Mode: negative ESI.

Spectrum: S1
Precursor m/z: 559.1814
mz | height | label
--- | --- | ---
59.0138 | 8 | C2H3O2-
71.0137 | 3 | 
79.0552 | 6 | C6H7-
81.0345 | 4 | C5H5O-
99.9255 | 16 | 
115.9204 | 25 | 
116.9282 | 54 | 
117.9280 | 2 | 
123.0449 | 60 | C7H7O2-
128.0350 | 4 | 
135.0448 | 8 | C8H7O2-
139.1125 | 6 | C9H15O-
142.9435 | 2 | 
163.1124 | 22 | C11H15O-
171.0773 | 3 | 
207.1023 | 100 | C12H15O3-
208.1057 | 2 | 
216.1095 | 5 | 
219.1024 | 23 | C13H15O3-
245.0811 | 3 | 
246.0885 | 2 | 
269.0448 | 4 | C15H9O5-
274.9486 | 2 | 
343.1938 | 2 | 
427.2107 | 9 | C25H31O6-
453.1917 | 7 | C26H29O7-
471.2023 | 20 | C26H31O8- loss of C2O4
497.1805 | 3 | 
Result: Tentative composition C28H31O12-.

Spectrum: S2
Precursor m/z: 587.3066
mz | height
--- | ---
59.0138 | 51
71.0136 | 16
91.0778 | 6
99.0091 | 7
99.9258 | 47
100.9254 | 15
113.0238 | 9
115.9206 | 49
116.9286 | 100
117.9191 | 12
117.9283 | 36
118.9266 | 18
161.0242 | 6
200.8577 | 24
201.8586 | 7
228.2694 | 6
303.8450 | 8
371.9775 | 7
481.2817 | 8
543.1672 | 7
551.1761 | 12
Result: Fragments with one fitting formula: 113.0238 C5H5O3-, 71.0136 C3H3O2-, 59.0138 C2H3O2-.

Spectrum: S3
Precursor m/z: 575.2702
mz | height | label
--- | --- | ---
59.0138 | 69 | C2H3O2-
60.9931 | 11 | CHO3-
69.0346 | 33 | C4H5O-
71.0138 | 32 | C3H3O2-
73.0295 | 14 | C3H5O2-
85.0293 | 14 | C4H5O2-
88.9879 | 74 | C2HO4-
89.0244 | 24 | C3H5O3-
97.0293 | 9 | C5H5O2-
99.0086 | 14 | C4H3O3-
99.9256 | 11 | 
101.0243 | 21 | C4H5O3-
113.0243 | 17 | C5H5O3-
115.9202 | 21 | 
116.9282 | 64 | 
117.0344 | 18 | C8H5O-
119.0496 | 9 | C8H7O-
141.0197 | 6 | C6H5O4-
145.0293 | 100 | C9H5O2-
149.0451 | 7 | C5H9O5-
161.0452 | 9 | C6H9O5-
163.0400 | 14 | C9H7O3-
185.0095 | 25 | C7H5O6-
191.0562 | 10 | C7H11O6-
206.2087 | 4 | 
278.1095 | 4 | 
529.2651 | 30 | C26H41O11- loss of CH2O2
531.2826 | 32 | 
Result: Tentative composition C27H43O13-.

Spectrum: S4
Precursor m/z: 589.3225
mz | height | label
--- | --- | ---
59.0138 | 100 | C2H3O2-
69.0344 | 7 | C4H5O-
71.0138 | 25 | C3H3O2-
73.0293 | 7 | C3H5O2-
85.0292 | 7 | C4H5O2-
87.0083 | 4 | C3H3O3-
89.0242 | 12 | C3H5O3-
97.0292 | 5 | C5H5O2-
99.0088 | 4 | C4H3O3-
99.9256 | 3 | 
101.0241 | 16 | C4H5O3-
113.0242 | 15 | C5H5O3-
116.9281 | 4 | 
125.0239 | 3 | 
143.0351 | 6 | C6H7O4-
152.0118 | 4 | 
161.0450 | 8 | C6H9O5-
179.0550 | 3 | 
185.0085 | 6 | C7H5O6-
215.8512 | 14 | 
315.1805 | 3 | 
372.9852 | 3 | 
395.2440 | 4 | 
483.2963 | 64 | C26H43O8-
484.2990 | 4 | 
501.3070 | 26 | C26H45O9- loss of C3H4O3
543.3192 | 9 | 
553.2393 | 4 | 
Result: Tentative composition C29H49O12-.

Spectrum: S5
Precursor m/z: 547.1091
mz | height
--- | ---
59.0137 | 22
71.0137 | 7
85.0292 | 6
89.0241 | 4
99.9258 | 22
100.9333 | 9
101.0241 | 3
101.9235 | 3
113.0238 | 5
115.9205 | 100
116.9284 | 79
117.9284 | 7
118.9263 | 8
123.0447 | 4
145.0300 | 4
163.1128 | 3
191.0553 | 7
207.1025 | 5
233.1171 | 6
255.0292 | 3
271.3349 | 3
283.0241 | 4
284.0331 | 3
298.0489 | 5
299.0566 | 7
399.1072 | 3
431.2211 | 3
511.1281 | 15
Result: Fragments with one fitting formula: 113.0238 C5H5O3-, 85.0292 C4H5O2-, 71.0137 C3H3O2-, 59.0137 C2H3O2-.

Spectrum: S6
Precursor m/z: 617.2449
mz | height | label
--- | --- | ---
69.0347 | 80 | C4H5O-
117.0350 | 50 | C8H5O-
145.0291 | 100 | C9H5O2-
171.1021 | 43 | C9H15O3-
185.0076 | 51 | 
209.1171 | 37 | C12H17O3-
303.8408 | 62 | 
383.6928 | 41 | 
387.0107 | 35 | 
489.3868 | 42 | 
Result: Tentative composition C28H41O15-. Another ion of the same compound would help confirm this.

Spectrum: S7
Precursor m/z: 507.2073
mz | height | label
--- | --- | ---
59.0137 | 100 | C2H3O2-
71.0097 | 4 | 
71.0135 | 18 | C3H3O2-
71.9351 | 4 | 
72.0743 | 4 | 
73.0294 | 7 | C3H5O2-
85.0292 | 14 | C4H5O2-
89.0240 | 8 | C3H5O3-
97.0293 | 5 | C5H5O2-
101.0241 | 10 | C4H5O3-
106.1416 | 3 | 
113.0239 | 6 | C5H5O3-
123.0447 | 6 | C7H7O2-
125.0235 | 4 | C6H5O3-
127.0014 | 4 | 
135.0446 | 20 | C8H7O2-
149.1819 | 3 | 
161.0243 | 4 | C9H5O3-
165.0188 | 4 | C8H5O4-
207.1015 | 12 | C12H15O3-
215.0917 | 5 | C10H15O5-
219.0997 | 4 | 
293.0853 | 5 | 
381.0012 | 4 | 
403.1966 | 9 | C19H31O9-
421.2050 | 5 | 
447.2581 | 4 | 
Result: Tentative composition C22H35O13-.

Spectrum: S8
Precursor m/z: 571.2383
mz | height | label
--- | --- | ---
59.0138 | 94 | C2H3O2-
69.0345 | 12 | C4H5O-
71.0139 | 18 | C3H3O2-
85.0293 | 7 | C4H5O2-
87.0084 | 10 | C3H3O3-
89.0241 | 11 | C3H5O3-
96.9598 | 9 | 
97.0292 | 7 | C5H5O2-
99.9257 | 10 | 
101.0243 | 10 | C4H5O3-
115.9205 | 22 | 
116.9283 | 42 | 
119.0500 | 12 | C8H7O-
134.0373 | 6 | 
137.0238 | 6 | C7H5O3-
160.1881 | 6 | 
163.0399 | 31 | C9H7O3-
187.0759 | 17 | C12H11O2-
190.0621 | 6 | 
205.0876 | 11 | C12H13O3-
215.0715 | 63 | C13H11O3-
233.0821 | 100 | C13H13O4-
272.1552 | 7 | 
285.1245 | 24 | 
331.1550 | 85 | C19H23O5-
511.2536 | 7 | 
529.2687 | 10 | 
553.2514 | 6 | 
Result: Tentative composition C27H39O13-.

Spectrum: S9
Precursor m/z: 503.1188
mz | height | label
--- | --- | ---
59.0138 | 15 | C2H3O2-
69.0345 | 2 | 
71.0138 | 3 | 
73.0295 | 3 | 
85.0293 | 2 | 
101.0242 | 3 | 
113.0243 | 1 | 
115.9203 | 1 | 
116.9284 | 2 | 
167.0350 | 3 | 
183.0448 | 2 | 
201.1133 | 2 | 
211.0397 | 3 | 
215.9301 | 2 | 
215.9559 | 2 | 
227.0345 | 9 | C13H7O4-
228.0418 | 2 | 
255.0297 | 39 | 
256.0370 | 4 | 
283.0243 | 58 | 
284.0319 | 34 | C15H8O6-•
298.0478 | 39 | C16H10O6-•
299.0556 | 100 | C16H11O6-
300.0582 | 4 | 
397.2236 | 4 | 
415.2336 | 2 | 
457.2442 | 3 | 
503.1192 | 26 | C24H23O12- (precursor)
Result: Tentatively Rhamnocitrin 3-(6''-acetylglucoside), COc1cc(O)c2c(=O)c(OC3OC(COC(C)=O)C(O)C(O)C3O)c(-c3ccc(O)cc3)oc2c1 or a related isomer (C24H24O12, [M-H]-).
Structure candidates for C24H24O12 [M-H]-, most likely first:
  Rhamnocitrin 3-(6''-acetylglucoside), COc1cc(O)c2c(=O)c(OC3OC(COC(C)=O)C(O)C(O)C3O)c(-c3ccc(O)cc3)oc2c1 5%
  COc1ccc(-c2oc3cc(O)cc(O)c3c(=O)c2OC2OC(COC(C)=O)C(O)C(O)C2O)cc1 (in silico) 5%
  COc1ccc(-c2oc3cc(OC4OC(COC(C)=O)C(O)C(O)C4O)cc(O)c3c(=O)c2O)cc1 4%
  other 86%

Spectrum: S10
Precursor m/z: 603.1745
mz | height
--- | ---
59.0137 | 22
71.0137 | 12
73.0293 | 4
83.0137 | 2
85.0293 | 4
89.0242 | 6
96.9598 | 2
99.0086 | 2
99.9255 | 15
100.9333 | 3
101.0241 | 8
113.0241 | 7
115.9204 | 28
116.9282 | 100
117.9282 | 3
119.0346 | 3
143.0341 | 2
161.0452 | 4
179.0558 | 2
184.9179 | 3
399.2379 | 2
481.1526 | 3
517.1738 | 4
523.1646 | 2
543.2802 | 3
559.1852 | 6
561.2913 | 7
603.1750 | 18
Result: Fragments with one fitting formula: 113.0241 C5H5O3-, 101.0241 C4H5O3-, 89.0242 C3H5O3-, 71.0137 C3H3O2-, 59.0137 C2H3O2-.

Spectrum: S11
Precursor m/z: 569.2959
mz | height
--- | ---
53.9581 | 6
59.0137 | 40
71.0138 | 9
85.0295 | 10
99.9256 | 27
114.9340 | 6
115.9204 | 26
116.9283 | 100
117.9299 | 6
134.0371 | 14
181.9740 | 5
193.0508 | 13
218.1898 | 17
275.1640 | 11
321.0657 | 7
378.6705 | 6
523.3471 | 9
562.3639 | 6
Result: Fragments with one fitting formula: 85.0295 C4H5O2-, 71.0138 C3H3O2-, 59.0137 C2H3O2-.

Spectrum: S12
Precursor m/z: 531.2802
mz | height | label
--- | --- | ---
59.0138 | 58 | C2H3O2-
69.0347 | 8 | C4H5O-
71.0138 | 40 | C3H3O2-
73.0295 | 25 | C3H5O2-
83.0141 | 7 | C4H3O2-
85.0295 | 9 | C4H5O2-
89.0245 | 24 | C3H5O3-
99.0090 | 9 | C4H3O3-
99.9260 | 16 | 
101.0245 | 23 | C4H5O3-
113.0245 | 10 | C5H5O3-
115.9207 | 29 | 
116.9285 | 100 | 
117.9282 | 5 | 
119.0342 | 4 | C4H7O4-
131.0349 | 3 | 
149.0448 | 6 | C5H9O5-
161.0448 | 7 | C6H9O5-
185.0086 | 4 | C7H5O6-
211.1332 | 10 | C12H19O3-
216.0080 | 7 | 
229.1443 | 4 | C12H21O4-
291.1968 | 10 | C18H27O3-
309.2069 | 6 | C18H29O4-
327.2167 | 5 | C18H31O5-
471.2587 | 5 | C24H39O9- loss of C2H4O2
489.2660 | 6 | 
531.2812 | 63 | C26H43O11- (precursor)
Result: Tentative composition C26H43O11-.
Structure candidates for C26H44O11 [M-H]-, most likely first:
  CC(C)C1CCC(C)(OC2OC(COC3OCC(O)(CO)C3O)C(O)C(O)C2O)C2CCC(CO)=CC12 13%
  other 87%

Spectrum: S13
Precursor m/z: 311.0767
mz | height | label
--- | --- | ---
59.0138 | 28 | C2H3O2-
96.9602 | 19 | 
103.0037 | 17 | C3H3O4-
119.0500 | 32 | C8H7O-
121.8486 | 8 | 
123.0449 | 27 | C7H7O2-
135.0450 | 26 | C8H7O2-
146.9143 | 8 | 
163.0399 | 63 | C9H7O3-
165.0406 | 19 | C5H9O6-
183.0121 | 100 | 
184.0191 | 10 | 
193.0868 | 47 | C11H13O3-
205.0870 | 25 | C12H13O3-
207.0688 | 9 | 
219.7567 | 9 | 
233.1578 | 8 | 
283.0603 | 27 | 
Result: Tentative composition C14H15O8-.

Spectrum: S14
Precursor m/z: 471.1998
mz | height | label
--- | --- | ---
59.0138 | 100 | C2H3O2-
65.9940 | 8 | 
69.0347 | 14 | C4H5O-
71.0138 | 36 | C3H3O2-
73.0294 | 13 | C3H5O2-
85.0294 | 18 | C4H5O2-
89.0244 | 9 | C3H5O3-
97.0293 | 7 | C5H5O2-
99.0087 | 16 | C4H3O3-
99.9257 | 13 | 
101.0244 | 19 | C4H5O3-
113.0241 | 10 | C5H5O3-
115.9199 | 16 | 
116.9282 | 9 | 
125.0601 | 14 | C7H9O2-
148.1941 | 6 | 
159.0286 | 8 | C6H7O5-
161.0459 | 6 | C6H9O5-
185.0087 | 12 | C7H5O6-
267.1229 | 10 | 
289.1643 | 10 | C14H25O6-
387.1285 | 11 | 
425.2188 | 10 | 
435.2204 | 32 | 
Result: Ion C20H36ClO10-, likely [M+Cl]- of C20H36O10; structure open. Another ion of the same compound would help confirm this.

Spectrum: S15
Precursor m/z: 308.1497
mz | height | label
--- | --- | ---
69.0345 | 3 | 
71.0138 | 2 | 
79.8899 | 2 | 
81.0345 | 2 | 
84.0455 | 100 | C4H6NO-
87.0088 | 8 | C3H3O3-
96.9598 | 3 | 
102.0747 | 2 | 
123.0815 | 4 | 
138.0923 | 17 | C8H12NO-
162.1286 | 4 | 
178.1234 | 16 | C11H16NO-
179.1087 | 2 | 
180.1393 | 69 | C11H18NO-
181.1430 | 9 | 
221.0804 | 3 | 
222.1137 | 22 | C12H16NO3- loss of C4H6O2
224.1288 | 51 | C12H18NO3- loss of C4H4O2
225.1318 | 4 | 
264.1587 | 2 | 
308.1479 | 29 | C16H22NO5- (precursor)
Result: Ion C16H22NO5-, likely [M-H]- of C16H23NO5; structure open.

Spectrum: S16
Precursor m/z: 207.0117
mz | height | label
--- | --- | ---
68.9982 | 1 | 
79.0552 | 5 | 
79.9572 | 17 | 
81.0345 | 3 | 
105.0344 | 1 | 
123.0449 | 21 | 
135.0447 | 5 | C8H7O2- loss of C2OS
139.1124 | 4 | 
143.0499 | 34 | C10H7O- loss of O2S
149.0240 | 3 | C8H5O3- loss of C2H2S
163.1124 | 10 | 
177.0189 | 4 | 
192.0426 | 4 | 
207.0117 | 100 | C10H7O3S- (precursor)
Result: [M-H]- of C10H8O3S, probably 2-Naphthalenesulfonic acid, O=S(=O)(O)c1ccc2ccccc2c1. Class: Naphthalenes.
Structure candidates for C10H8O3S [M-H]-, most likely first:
  2-Naphthalenesulfonic acid, O=S(=O)(O)c1ccc2ccccc2c1 87%
  1-naphthalenesulfonate, O=S(=O)(O)c1cccc2ccccc12 11%
  other 2%

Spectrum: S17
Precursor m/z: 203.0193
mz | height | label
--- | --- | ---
57.0345 | 4 | C3H5O-
58.9959 | 4 | 
59.0138 | 7 | C2H3O2-
60.9930 | 4 | 
69.0345 | 72 | C4H5O-
71.0137 | 56 | C3H3O2-
72.9930 | 8 | C2HO3-
75.0085 | 5 | C2H3O3-
79.0188 | 18 | C5H3O-
83.0139 | 2 | 
85.0294 | 11 | C4H5O2-
87.0087 | 16 | C3H3O3-
95.0136 | 9 | C5H3O2-
97.0294 | 100 | C5H5O2-
98.0326 | 2 | 
99.9257 | 2 | 
100.9256 | 2 | 
101.9239 | 2 | 
111.0084 | 4 | 
113.0242 | 4 | C5H5O3- loss of C2H2O4
115.0035 | 11 | C4H3O4- loss of C3H4O3
123.0090 | 7 | 
129.0193 | 5 | C5H5O4- loss of C2H2O3
133.0687 | 6 | 
141.0190 | 29 | C6H5O4- loss of CH2O3
159.0299 | 2 | 
160.0390 | 2 | 
203.0193 | 100 | C7H7O7- (precursor)
Result: Likely Daucic acid, O=C(O)C1=CC(O)C(O)C(C(=O)O)O1 or a close isomer (C7H8O7, [M-H]-).
Structure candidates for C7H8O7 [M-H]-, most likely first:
  Daucic acid, O=C(O)C1=CC(O)C(O)C(C(=O)O)O1 31%
  O=C(O)CC(O)C1OC(=O)C(O)=C1O 4%
  other 65%

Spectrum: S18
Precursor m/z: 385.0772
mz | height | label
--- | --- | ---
55.0187 | 4 | 
57.0344 | 15 | C3H5O-
59.0138 | 11 | C2H3O2- acetate or sugar cross-ring ion
69.0345 | 39 | C4H5O-
71.0138 | 6 | C3H3O2-
72.9930 | 3 | 
75.0085 | 2 | 
79.0189 | 2 | 
83.0138 | 3 | 
84.0215 | 3 | 
85.0294 | 100 | C4H5O2-
95.0136 | 2 | 
97.0293 | 7 | C5H5O2-
99.0085 | 10 | C4H3O3-
103.0035 | 2 | 
111.0082 | 4 | C5H3O3-
123.0084 | 2 | 
129.0188 | 8 | C5H5O4-
134.0372 | 4 | 
141.0190 | 3 | 
147.0295 | 12 | C5H7O5-
155.1074 | 2 | 
173.0093 | 2 | 
185.0088 | 25 | C7H5O6-
191.0192 | 27 | C6H7O7- from *C(C(=O)O)C(O)C(O)C(O)C(=O)O
193.0505 | 2 | 
209.0295 | 14 | C6H9O8- from *OC(C(=O)O)C(O)C(O)C(O)C(=O)O
341.1016 | 1 | 
Result: [M-H]- of C16H18O11, probably O-Feruloylgalactaric acid, COc1cc(C=CC(=O)OC(C(=O)O)C(O)C(O)C(O)C(=O)O)ccc1O. Class: Organooxygen compounds.
Structure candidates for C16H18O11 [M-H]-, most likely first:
  O-Feruloylgalactaric acid, COc1cc(C=CC(=O)OC(C(=O)O)C(O)C(O)C(O)C(=O)O)ccc1O 79%
  other 21%

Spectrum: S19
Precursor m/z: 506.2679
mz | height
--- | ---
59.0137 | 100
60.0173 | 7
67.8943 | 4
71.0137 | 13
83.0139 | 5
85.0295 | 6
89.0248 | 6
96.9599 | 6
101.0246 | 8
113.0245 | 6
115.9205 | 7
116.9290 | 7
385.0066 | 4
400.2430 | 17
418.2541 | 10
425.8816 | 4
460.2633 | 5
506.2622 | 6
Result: Composition C24H41O11-; not identified further. The selected precursor is its M+1 isotope peak.
